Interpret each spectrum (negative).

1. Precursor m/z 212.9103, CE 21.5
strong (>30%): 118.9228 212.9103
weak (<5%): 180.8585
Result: Likely inorganic or metal-containing ion. Retention time: 18.9 min.

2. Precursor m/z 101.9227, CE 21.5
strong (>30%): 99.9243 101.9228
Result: Likely inorganic or metal-containing ion. A better scan would help confirm this. The spectrum may be mixed. Retention time: 18.9 min.

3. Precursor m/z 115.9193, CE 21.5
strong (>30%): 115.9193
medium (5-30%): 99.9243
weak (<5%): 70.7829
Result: Likely inorganic or metal-containing ion. A better scan would help confirm this. Retention time: 18.9 min.

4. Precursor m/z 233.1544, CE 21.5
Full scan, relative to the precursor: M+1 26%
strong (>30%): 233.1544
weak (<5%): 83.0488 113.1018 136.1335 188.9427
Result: Likely inorganic or metal-containing ion. A better scan would help confirm this. Retention time: 18.9 min.

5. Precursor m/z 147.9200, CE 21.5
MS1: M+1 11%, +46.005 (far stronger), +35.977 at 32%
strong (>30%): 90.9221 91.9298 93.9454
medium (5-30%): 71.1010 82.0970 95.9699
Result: Likely inorganic or metal-containing ion. A better scan would help confirm this. Retention time: 18.9 min.

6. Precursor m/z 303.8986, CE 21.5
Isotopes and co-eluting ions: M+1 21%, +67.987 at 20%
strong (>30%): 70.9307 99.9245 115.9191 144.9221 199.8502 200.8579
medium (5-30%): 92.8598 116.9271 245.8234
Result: Likely inorganic or metal-containing ion. Retention time: 18.9 min.

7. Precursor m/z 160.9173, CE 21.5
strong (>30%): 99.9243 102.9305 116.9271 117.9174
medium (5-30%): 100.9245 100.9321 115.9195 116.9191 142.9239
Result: Likely inorganic or metal-containing ion. The spectrum may be mixed. Retention time: 18.9 min.

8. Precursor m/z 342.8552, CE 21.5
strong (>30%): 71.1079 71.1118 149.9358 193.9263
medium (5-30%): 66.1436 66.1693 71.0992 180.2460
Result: Likely inorganic or metal-containing ion. A better scan would help confirm this. Retention time: 18.9 min.

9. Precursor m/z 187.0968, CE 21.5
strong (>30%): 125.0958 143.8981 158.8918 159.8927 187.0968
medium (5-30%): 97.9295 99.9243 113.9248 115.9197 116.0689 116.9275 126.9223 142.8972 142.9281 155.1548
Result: Likely inorganic or metal-containing ion. A better scan would help confirm this. Retention time: 18.9 min.

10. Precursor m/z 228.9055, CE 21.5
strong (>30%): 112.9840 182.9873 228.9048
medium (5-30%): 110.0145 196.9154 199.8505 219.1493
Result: Likely inorganic or metal-containing ion. Retention time: 18.9 min.

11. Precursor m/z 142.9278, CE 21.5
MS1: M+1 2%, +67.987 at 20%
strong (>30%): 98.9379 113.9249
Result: Likely inorganic or metal-containing ion. A better scan would help confirm this. Retention time: 18.9 min.

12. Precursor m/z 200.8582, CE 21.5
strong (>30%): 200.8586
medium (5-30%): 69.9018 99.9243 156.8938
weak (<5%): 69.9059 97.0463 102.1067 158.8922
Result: Likely inorganic or metal-containing ion. Retention time: 19.0 min.

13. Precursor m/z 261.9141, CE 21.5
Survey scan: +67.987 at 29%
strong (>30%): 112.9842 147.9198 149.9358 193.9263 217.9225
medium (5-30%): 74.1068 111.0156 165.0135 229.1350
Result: Likely inorganic or metal-containing ion. Retention time: 19.0 min.

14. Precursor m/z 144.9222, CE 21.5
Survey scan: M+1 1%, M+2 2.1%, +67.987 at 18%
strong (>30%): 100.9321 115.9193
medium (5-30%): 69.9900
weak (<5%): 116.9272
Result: Likely inorganic or metal-containing ion. Retention time: 19.0 min.

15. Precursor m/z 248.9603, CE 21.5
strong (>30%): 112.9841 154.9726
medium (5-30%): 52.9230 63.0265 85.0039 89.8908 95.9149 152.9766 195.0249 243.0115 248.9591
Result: Likely inorganic or metal-containing ion. Retention time: 19.0 min.

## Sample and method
Species: Solanum lycopersicum
Acquired on: Thermo Q Exactive Plus Orbitrap
Sample metadata: method: C30 reversed phase, negative mode; material: roots; strain: Moneymaker; extract: isopropanol/chloroform/methanol lipid extraction; treatment: control (no waterlogging); chromatography: Reversed phase; Thermo Accucore C30 (150 x 2.1mm,2.6um)
Study: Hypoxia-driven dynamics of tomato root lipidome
